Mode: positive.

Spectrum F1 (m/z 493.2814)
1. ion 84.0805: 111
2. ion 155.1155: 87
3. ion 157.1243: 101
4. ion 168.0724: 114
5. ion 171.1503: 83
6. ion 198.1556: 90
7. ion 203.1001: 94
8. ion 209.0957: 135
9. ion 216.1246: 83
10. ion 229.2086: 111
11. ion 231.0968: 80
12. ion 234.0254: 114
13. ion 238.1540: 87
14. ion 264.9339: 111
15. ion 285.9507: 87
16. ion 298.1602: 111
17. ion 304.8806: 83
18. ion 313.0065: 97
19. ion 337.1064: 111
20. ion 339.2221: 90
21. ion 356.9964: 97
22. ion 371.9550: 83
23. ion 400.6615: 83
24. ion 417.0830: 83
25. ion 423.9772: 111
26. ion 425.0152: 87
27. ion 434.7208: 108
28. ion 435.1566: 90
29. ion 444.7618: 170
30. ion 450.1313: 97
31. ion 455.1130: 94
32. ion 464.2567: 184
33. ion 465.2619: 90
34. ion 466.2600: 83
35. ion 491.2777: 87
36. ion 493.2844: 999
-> Composition C28H37N4O4+; not identified further. A better scan would help confirm this. Elutes at 2.5 min.

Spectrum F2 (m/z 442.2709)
1. ion 107.0505: 17 [C7H7O+]
2. ion 205.1350: 62 [C12H17N2O+]
3. ion 206.1178: 317 [C12H16NO2+]
4. ion 207.1202: 50
5. ion 220.1355: 30
6. ion 223.1439: 20 [C12H19N2O2+]
7. ion 276.2075: 50 [C16H26N3O+]
8. ion 277.1926: 55 [C16H25N2O2+]
9. ion 294.2175: 53 [C16H28N3O2+]
10. ion 295.2275: 9
11. ion 371.2016: 9
12. ion 425.2441: 33 [C25H33N2O4+ (NH3 lost)]
13. ion 426.2473: 11
14. ion 442.2703: 999 [C25H36N3O4+ (precursor)]
-> Likely formula C25H35N3O4 ([M+H]+, ion C25H36N3O4+). (p = 0.88). Elutes at 2.6 min.
Possible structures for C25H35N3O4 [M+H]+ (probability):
- NCCCCN(CCCNC(=O)CCc1ccc(O)cc1)C(=O)CCc1ccc(O)cc1 (in silico) (0.11)
- O=C(CCc1ccc(O)cc1)NCCCCNCCCNC(=O)CCc1ccc(O)cc1 (in silico) (0.05)
- something else (0.84)

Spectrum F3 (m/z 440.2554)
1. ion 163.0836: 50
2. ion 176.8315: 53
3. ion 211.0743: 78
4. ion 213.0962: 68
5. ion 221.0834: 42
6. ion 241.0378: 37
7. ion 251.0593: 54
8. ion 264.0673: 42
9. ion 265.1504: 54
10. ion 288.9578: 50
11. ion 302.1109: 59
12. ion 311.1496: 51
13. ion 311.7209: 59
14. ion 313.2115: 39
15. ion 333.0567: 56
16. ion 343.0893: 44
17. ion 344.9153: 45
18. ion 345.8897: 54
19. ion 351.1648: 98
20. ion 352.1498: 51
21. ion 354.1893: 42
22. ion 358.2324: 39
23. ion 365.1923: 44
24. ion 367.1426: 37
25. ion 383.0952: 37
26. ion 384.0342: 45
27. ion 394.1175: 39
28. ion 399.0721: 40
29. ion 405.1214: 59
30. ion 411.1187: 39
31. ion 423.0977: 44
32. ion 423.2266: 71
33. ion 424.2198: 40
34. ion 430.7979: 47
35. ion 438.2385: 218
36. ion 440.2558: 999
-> Ion formula probably C25H34N3O4+. A better scan would help confirm this. Elutes at 2.4 min.

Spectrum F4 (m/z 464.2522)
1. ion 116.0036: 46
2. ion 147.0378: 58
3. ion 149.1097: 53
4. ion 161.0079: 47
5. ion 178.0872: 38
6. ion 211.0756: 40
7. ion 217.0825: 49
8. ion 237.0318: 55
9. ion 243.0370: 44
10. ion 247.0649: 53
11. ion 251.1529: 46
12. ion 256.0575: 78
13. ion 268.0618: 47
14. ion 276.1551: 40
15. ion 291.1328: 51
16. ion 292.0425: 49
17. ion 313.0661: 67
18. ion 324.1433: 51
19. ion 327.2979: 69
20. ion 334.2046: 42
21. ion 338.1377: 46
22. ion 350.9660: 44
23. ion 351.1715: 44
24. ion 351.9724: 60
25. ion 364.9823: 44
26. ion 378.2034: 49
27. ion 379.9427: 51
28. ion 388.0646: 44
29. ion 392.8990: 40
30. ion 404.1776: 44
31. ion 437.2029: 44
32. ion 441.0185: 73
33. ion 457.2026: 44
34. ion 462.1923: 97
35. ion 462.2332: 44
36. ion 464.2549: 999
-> Ion formula probably C25H35N3NaO4+. Another ion of the same compound would help confirm this. Elutes at 2.6 min.

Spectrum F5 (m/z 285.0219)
1. ion 75.1082: 24
2. ion 86.1013: 33
3. ion 88.0774: 25
4. ion 92.0503: 271 [C6H6N+]
5. ion 95.0697: 29
6. ion 107.0844: 23
7. ion 108.0444: 122 [C6H6NO+]
8. ion 109.0464: 43
9. ion 129.9357: 34
10. ion 130.0126: 22
11. ion 132.0138: 60
12. ion 140.0679: 22
13. ion 145.0497: 31
14. ion 156.0117: 999 [C6H6NO2S+]
15. ion 156.8904: 22
16. ion 157.0212: 92
17. ion 158.0079: 42
18. ion 173.0279: 22
19. ion 174.9553: 21
20. ion 179.0179: 23
21. ion 186.9870: 28
22. ion 195.0481: 23
23. ion 225.1135: 21
24. ion 226.0927: 26
25. ion 233.0601: 24
26. ion 234.1426: 30
27. ion 243.0264: 22
28. ion 263.0817: 26
29. ion 283.0834: 21
30. ion 283.1367: 41
31. ion 283.1608: 40
32. ion 285.0200: 524 [C10H10ClN4O2S+ (precursor)]
-> Tentatively Sulfachloropyridazine, Nc1ccc(S(=O)(=O)Nc2ccc(Cl)nn2)cc1 (C10H9ClN4O2S, [M+H]+). A better scan would help confirm this. (p = 0.53). Elutes at 2.5 min.
Possible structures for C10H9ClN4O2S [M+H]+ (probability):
- Sulfachloropyridazine, Nc1ccc(S(=O)(=O)Nc2ccc(Cl)nn2)cc1 (0.53)
- Sulfaclozine, Nc1ccc(S(=O)(=O)Nc2cncc(Cl)n2)cc1 (0.28)
- sulfachlorpyrazine, Nc1ccc(S(=O)(=O)Nc2cnc(Cl)cn2)cc1 (0.03)
- something else (0.16)

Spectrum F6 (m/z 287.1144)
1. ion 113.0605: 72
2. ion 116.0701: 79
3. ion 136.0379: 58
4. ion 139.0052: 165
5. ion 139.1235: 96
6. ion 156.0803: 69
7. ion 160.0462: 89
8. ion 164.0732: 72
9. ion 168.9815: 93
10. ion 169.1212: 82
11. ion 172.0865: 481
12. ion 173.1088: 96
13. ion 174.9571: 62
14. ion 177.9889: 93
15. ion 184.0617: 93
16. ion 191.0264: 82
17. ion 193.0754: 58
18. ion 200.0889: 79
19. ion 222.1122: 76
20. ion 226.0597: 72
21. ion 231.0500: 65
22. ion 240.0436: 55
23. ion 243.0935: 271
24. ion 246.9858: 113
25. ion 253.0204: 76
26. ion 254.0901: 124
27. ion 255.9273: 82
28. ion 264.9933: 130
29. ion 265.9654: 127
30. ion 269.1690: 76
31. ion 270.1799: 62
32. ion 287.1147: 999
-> Ion formula probably C14H15N4O3+. Elutes at 2.5 min.

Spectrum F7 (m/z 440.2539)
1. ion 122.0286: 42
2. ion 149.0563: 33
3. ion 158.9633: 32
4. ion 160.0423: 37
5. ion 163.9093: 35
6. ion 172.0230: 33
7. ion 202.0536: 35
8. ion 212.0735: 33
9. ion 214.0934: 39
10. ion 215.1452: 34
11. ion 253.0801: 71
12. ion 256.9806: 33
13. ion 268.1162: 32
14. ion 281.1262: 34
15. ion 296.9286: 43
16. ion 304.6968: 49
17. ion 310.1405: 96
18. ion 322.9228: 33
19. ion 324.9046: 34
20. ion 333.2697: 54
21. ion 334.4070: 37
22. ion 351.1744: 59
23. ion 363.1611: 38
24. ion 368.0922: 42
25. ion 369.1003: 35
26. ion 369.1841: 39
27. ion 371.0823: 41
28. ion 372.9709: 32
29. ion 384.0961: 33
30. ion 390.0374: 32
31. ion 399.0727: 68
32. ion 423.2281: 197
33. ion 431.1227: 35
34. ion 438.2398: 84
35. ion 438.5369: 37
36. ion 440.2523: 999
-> Ion formula probably C25H34N3O4+. A better scan would help confirm this. Elutes at 2.4 min.

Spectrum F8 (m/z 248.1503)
1. ion 85.0639: 48 [C5H9O+]
2. ion 101.0614: 65
3. ion 102.0577: 48
4. ion 112.1118: 80 [C7H14N+]
5. ion 115.1092: 73
6. ion 118.0864: 999 [C5H12NO2+]
7. ion 124.0856: 71
8. ion 129.1366: 54
9. ion 142.0888: 52
10. ion 144.0668: 50 [C6H10NO3+]
11. ion 155.0107: 73
12. ion 166.0930: 44
13. ion 181.0309: 40
14. ion 184.0983: 161 [C9H14NO3+ (C2H8O2 lost)]
15. ion 185.1346: 44
16. ion 195.0280: 46
17. ion 195.9490: 40
18. ion 196.0352: 59
19. ion 197.0899: 44
20. ion 202.1069: 299 [C9H16NO4+ (C2H6O lost)]
21. ion 205.0098: 40
22. ion 210.0670: 46
23. ion 212.1762: 42
24. ion 223.0425: 46
25. ion 225.0894: 186
26. ion 226.0938: 101
27. ion 227.0704: 40
28. ion 227.0976: 50
29. ion 227.1450: 57
30. ion 228.9561: 54
31. ion 229.2026: 247
32. ion 230.1380: 88 [C11H20NO4+ (H2O lost)]
33. ion 233.0363: 52
34. ion 237.0798: 61
35. ion 239.1053: 78
36. ion 248.1484: 763 [C11H22NO5+ (precursor)]
-> Ion formula probably C11H22NO5+. (p = 0.69). Elutes at 2.3 min.
Possible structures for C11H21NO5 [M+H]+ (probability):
- CCOC(=O)CCNC(=O)C(O)C(C)(C)CO (0.20)
- 2-[[(5R)-5,6-dihydroxyhexanoyl]amino]-3-methylbutanoic acid, CC(C)C(NC(=O)CCCC(O)CO)C(=O)O (0.04)
- something else (0.76)

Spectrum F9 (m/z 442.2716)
1. ion 110.0249: 38 [C5H4NO2+]
2. ion 136.9046: 36
3. ion 149.0599: 60 [C9H9O2+]
4. ion 152.0691: 45
5. ion 169.1016: 77 [C13H13+]
6. ion 174.9966: 39
7. ion 178.0889: 42
8. ion 181.9880: 41
9. ion 186.1241: 38 [C8H16N3O2+]
10. ion 189.1598: 44 [C9H21N2O2+]
11. ion 205.1339: 77 [C12H17N2O+]
12. ion 206.1174: 569 [C12H16NO2+]
13. ion 207.1028: 38 [C12H15O3+]
14. ion 209.0454: 36
15. ion 211.0713: 36 [C9H11N2O4+]
16. ion 223.1185: 42
17. ion 223.1467: 72 [C17H19+]
18. ion 248.0748: 39
19. ion 262.0432: 71
20. ion 274.9146: 41
21. ion 276.1823: 38
22. ion 276.2110: 90
23. ion 277.1964: 96 [C21H25+]
24. ion 278.2132: 39 [C17H28NO2+]
25. ion 281.2493: 53
26. ion 294.2216: 116 [C21H28N+]
27. ion 295.2231: 45
28. ion 310.1398: 36
29. ion 325.1259: 36
30. ion 340.1581: 36
31. ion 354.3270: 36
32. ion 371.1963: 75 [C21H27N2O4+ (C4H9N lost)]
33. ion 425.2410: 59 [C25H33N2O4+ (NH3 lost)]
34. ion 426.2491: 53
35. ion 440.2515: 126
36. ion 442.2693: 999 [C25H36N3O4+ (precursor)]
-> Ion formula probably C25H36N3O4+. (p = 0.57). Elutes at 2.5 min.

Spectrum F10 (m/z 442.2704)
1. ion 107.0489: 10
2. ion 131.0716: 10
3. ion 149.0584: 25
4. ion 152.0709: 9
5. ion 169.0955: 18
6. ion 179.0110: 10
7. ion 205.1331: 75 [C12H17N2O+]
8. ion 206.0678: 12
9. ion 206.1176: 369 [C12H16NO2+]
10. ion 207.0379: 8
11. ion 207.1190: 51
12. ion 220.1301: 11
13. ion 223.1444: 9
14. ion 237.1468: 10
15. ion 276.2078: 51 [C16H26N3O+]
16. ion 277.1917: 77 [C16H25N2O2+]
17. ion 294.2177: 61 [C16H28N3O2+]
18. ion 295.2220: 15
19. ion 362.6817: 9
20. ion 371.1924: 17
21. ion 399.0804: 12
22. ion 424.2805: 8
23. ion 425.2477: 32
24. ion 426.2473: 12
25. ion 440.2555: 18
26. ion 442.2709: 999 [C25H36N3O4+ (precursor)]
-> Likely formula C25H35N3O4 ([M+H]+, ion C25H36N3O4+). (p = 0.86). Elutes at 2.5 min.
Possible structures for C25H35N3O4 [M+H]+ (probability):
- NCCCCN(CCCNC(=O)CCc1ccc(O)cc1)C(=O)CCc1ccc(O)cc1 (in silico) (0.11)
- O=C(CCc1ccc(O)cc1)NCCCCNCCCNC(=O)CCc1ccc(O)cc1 (in silico) (0.05)
- something else (0.84)

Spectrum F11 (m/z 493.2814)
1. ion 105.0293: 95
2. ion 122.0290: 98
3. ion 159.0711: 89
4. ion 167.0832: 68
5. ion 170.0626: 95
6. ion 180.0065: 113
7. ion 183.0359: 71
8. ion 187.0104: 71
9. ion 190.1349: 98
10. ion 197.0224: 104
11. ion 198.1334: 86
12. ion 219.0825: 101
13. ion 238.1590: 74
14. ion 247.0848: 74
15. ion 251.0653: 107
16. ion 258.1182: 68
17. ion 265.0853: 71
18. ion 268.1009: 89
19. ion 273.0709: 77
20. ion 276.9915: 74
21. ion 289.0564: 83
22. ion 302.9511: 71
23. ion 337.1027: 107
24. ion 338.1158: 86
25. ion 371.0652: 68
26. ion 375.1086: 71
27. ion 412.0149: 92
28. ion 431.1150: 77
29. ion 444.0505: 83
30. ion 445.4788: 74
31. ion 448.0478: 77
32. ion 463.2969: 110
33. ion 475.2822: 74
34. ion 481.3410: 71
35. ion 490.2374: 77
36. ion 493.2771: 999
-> Composition C28H37N4O4+; not identified further. A better scan would help confirm this. Elutes at 2.4 min.

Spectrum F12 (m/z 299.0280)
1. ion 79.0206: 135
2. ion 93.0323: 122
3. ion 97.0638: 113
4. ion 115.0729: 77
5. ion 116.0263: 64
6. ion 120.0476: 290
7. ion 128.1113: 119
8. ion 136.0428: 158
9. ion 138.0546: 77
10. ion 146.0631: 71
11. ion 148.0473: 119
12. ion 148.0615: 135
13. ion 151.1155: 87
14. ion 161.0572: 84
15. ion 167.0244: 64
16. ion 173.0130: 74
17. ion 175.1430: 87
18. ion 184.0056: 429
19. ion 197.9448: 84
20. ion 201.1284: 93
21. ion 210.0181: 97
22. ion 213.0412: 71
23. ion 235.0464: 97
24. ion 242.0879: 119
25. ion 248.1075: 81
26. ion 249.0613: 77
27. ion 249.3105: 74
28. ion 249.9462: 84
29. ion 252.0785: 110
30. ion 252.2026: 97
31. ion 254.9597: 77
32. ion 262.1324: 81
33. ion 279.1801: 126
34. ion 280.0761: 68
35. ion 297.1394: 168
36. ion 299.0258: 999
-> Ion formula probably C10H11N4O3S2+. Elutes at 2.5 min.

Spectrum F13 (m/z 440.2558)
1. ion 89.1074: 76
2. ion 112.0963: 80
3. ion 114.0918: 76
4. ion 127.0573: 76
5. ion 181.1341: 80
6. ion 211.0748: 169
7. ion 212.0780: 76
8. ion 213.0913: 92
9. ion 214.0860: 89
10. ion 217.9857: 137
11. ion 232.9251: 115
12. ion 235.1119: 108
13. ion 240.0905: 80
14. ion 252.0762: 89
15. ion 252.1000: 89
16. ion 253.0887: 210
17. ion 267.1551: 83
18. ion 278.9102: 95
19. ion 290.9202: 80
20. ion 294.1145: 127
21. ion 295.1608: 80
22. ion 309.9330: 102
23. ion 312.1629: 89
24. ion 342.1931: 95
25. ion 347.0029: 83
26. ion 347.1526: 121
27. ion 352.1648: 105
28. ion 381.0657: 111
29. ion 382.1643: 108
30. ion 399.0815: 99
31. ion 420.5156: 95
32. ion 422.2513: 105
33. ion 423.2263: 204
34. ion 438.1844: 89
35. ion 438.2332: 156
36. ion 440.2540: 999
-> Ion formula probably C25H34N3O4+. A better scan would help confirm this. Elutes at 2.4 min.

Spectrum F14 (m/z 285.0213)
1. ion 92.0464: 49
2. ion 107.8643: 28
3. ion 108.0447: 124 [C6H6NO+]
4. ion 111.0817: 23
5. ion 130.0168: 33
6. ion 146.1010: 22
7. ion 156.0122: 999 [C6H6NO2S+ (piece *S(=O)(=O)c1ccc(N)cc1)]
8. ion 156.9991: 30
9. ion 158.0125: 59 [C5H5ClN3O+]
10. ion 167.1012: 28
11. ion 177.0747: 24
12. ion 191.0240: 22
13. ion 205.0918: 23
14. ion 220.0715: 24
15. ion 223.0759: 23
16. ion 224.0242: 24
17. ion 230.9832: 29
18. ion 253.0071: 26
19. ion 269.1901: 32
20. ion 283.1496: 25
21. ion 285.0238: 462 [C10H10ClN4O2S+ (precursor)]
-> [M+H]+ of C10H9ClN4O2S, probably Sulfachloropyridazine, Nc1ccc(S(=O)(=O)Nc2ccc(Cl)nn2)cc1. (p = 0.75). Elutes at 2.5 min.
Possible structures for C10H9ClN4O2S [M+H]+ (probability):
- Sulfachloropyridazine, Nc1ccc(S(=O)(=O)Nc2ccc(Cl)nn2)cc1 (0.75)
- Sulfaclozine, Nc1ccc(S(=O)(=O)Nc2cncc(Cl)n2)cc1 (0.11)
- something else (0.14)

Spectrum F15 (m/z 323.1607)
1. ion 120.0616: 35
2. ion 123.0283: 37
3. ion 124.0759: 999 [C7H10NO+]
4. ion 125.0770: 40
5. ion 125.1000: 42
6. ion 127.0875: 65 [C6H11N2O+]
7. ion 129.0989: 44
8. ion 136.0056: 35
9. ion 138.0894: 37
10. ion 164.0693: 51
11. ion 165.1293: 69
12. ion 166.0305: 76
13. ion 174.0864: 56
14. ion 177.0423: 158
15. ion 182.0849: 37
16. ion 183.0622: 56
17. ion 190.9649: 51
18. ion 195.0569: 97
19. ion 199.0022: 51
20. ion 213.9289: 53
21. ion 222.0984: 37
22. ion 226.1683: 46
23. ion 227.0598: 49
24. ion 228.9795: 42
25. ion 242.9323: 49
26. ion 246.0787: 55
27. ion 261.0976: 46
28. ion 276.9558: 40
29. ion 277.0619: 44
30. ion 285.0601: 51
31. ion 286.1706: 47
32. ion 299.9855: 46
33. ion 303.1263: 40
34. ion 306.1879: 51
35. ion 321.1639: 39
36. ion 323.1584: 121 [C16H23N2O5+ (precursor)]
-> Ion formula probably C16H23N2O5+. A better scan would help confirm this. (p = 0.79). Elutes at 2.3 min.

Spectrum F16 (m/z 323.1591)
1. ion 122.0603: 204 [C7H8NO+]
2. ion 124.0758: 999 [C7H10NO+]
3. ion 125.0815: 69
4. ion 133.1063: 92
5. ion 135.0220: 79
6. ion 136.0762: 260 [C8H10NO+]
7. ion 137.0694: 99
8. ion 150.0571: 115
9. ion 154.0841: 145
10. ion 155.0274: 76
11. ion 162.0724: 72
12. ion 171.0832: 95
13. ion 174.0750: 69 [C7H12NO4+]
14. ion 181.9831: 79
15. ion 183.0690: 66
16. ion 186.0853: 62
17. ion 190.0537: 131
18. ion 195.0504: 99
19. ion 200.0975: 102
20. ion 202.0515: 76
21. ion 213.8295: 72
22. ion 220.0243: 66
23. ion 221.0988: 85
24. ion 231.1495: 105 [C14H19N2O+ (C2H4O4 lost)]
25. ion 237.0446: 76
26. ion 245.0723: 82
27. ion 249.0286: 89
28. ion 249.0672: 69
29. ion 250.9447: 66
30. ion 260.0141: 89
31. ion 262.8987: 66
32. ion 263.1229: 76
33. ion 278.1443: 66
34. ion 306.1302: 207
35. ion 321.1279: 72
36. ion 321.1977: 76
-> Ion formula probably C16H23N2O5+. A better scan would help confirm this. (p = 0.78). Elutes at 2.4 min.

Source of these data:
Source: Homo sapiens
Acquired on: impact
Extract: ethanol-water (9:1)
Time: day 24
Clinical group: healthy
Material: feces
Method: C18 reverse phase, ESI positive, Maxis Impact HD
Study: Malawi Legume Study
MassIVE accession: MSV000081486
